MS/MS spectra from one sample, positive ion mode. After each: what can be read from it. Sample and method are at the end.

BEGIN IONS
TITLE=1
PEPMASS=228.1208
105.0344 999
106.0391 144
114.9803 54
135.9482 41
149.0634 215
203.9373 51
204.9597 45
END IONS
[M+NH4]+ of C11H14O4, probably 2-(2-Hydroxyethoxy)ethyl benzoate, O=C(OCCOCCO)c1ccccc1. Class: Benzene and substituted derivatives. A better scan would help confirm this. (p = 0.77). RT 243 s.
Chance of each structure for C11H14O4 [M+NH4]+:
  2-(2-Hydroxyethoxy)ethyl benzoate, O=C(OCCOCCO)c1ccccc1, p=0.77
  none of these, p=0.23

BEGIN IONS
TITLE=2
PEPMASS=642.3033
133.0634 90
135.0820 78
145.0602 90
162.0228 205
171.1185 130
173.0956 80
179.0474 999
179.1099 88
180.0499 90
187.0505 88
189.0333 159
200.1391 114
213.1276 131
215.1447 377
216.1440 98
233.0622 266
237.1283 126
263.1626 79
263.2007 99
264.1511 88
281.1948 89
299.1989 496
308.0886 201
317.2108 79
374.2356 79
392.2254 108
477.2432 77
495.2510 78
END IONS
Fragments with one fitting formula: 145.0602 C5H9N2O3+. RT 276 s.

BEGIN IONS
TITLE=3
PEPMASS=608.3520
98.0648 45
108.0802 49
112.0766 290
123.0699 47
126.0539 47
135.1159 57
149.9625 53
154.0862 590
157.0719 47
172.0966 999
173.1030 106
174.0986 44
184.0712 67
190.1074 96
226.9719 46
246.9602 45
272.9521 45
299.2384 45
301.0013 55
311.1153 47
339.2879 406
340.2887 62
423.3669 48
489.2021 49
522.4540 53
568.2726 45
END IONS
Likely formula C29H54NO10P ([M+H]+, ion C29H55NO10P+). (p = 0.74). RT 417 s.
Chance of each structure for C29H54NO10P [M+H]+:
  CCCCCCCCC=CCCCCCCCC(=O)OCC(O)COP(=O)(O)OCC(NC(=O)CCCC)C(=O)O, p=0.21
  none of these, p=0.79

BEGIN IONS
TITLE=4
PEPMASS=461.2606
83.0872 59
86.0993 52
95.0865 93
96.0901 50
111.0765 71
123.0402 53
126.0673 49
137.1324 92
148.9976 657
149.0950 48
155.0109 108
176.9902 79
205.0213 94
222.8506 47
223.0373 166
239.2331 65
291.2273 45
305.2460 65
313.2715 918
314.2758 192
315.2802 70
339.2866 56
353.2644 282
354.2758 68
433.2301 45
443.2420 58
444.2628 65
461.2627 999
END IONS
The ion is C21H43NaO7P+. Class: Glycerophospholipids. (p = 0.94). RT 492 s.

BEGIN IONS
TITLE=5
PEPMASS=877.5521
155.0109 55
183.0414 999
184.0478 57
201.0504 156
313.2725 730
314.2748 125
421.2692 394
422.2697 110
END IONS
Best ion formula, uncertain: C42H87O14P2+. This ion alone may not settle the call. (p = 0.71). RT 496 s.

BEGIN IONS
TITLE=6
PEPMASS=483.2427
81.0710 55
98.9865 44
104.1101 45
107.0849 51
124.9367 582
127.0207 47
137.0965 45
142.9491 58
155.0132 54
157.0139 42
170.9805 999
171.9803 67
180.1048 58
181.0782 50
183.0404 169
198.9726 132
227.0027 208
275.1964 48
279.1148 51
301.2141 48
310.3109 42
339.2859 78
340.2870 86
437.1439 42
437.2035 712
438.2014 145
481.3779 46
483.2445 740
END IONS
Mass differences fit C2H6O to 437.2035. Fragments with one fitting formula: 107.0849 C8H11+. RT 499 s.

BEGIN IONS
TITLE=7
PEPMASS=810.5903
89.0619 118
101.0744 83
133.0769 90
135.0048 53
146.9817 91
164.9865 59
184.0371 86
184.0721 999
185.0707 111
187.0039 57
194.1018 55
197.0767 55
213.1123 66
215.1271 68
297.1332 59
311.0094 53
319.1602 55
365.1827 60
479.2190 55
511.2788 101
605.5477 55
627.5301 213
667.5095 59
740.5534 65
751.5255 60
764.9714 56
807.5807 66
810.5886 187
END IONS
Best ion formula, uncertain: C46H85NO8P+. A better scan would help confirm this. (p = 0.82). RT 602 s.

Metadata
Sample origin: Mus musculus
Acquired on: maXis 4G
Study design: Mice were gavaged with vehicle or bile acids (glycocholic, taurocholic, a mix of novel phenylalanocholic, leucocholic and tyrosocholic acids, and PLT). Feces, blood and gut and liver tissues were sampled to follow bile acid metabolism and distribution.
Run details: material: colon; treatment: vehicle; extract: methanol-water (7:3)
Study: Bile acids gavage experiment
Tags: bile acids, mice
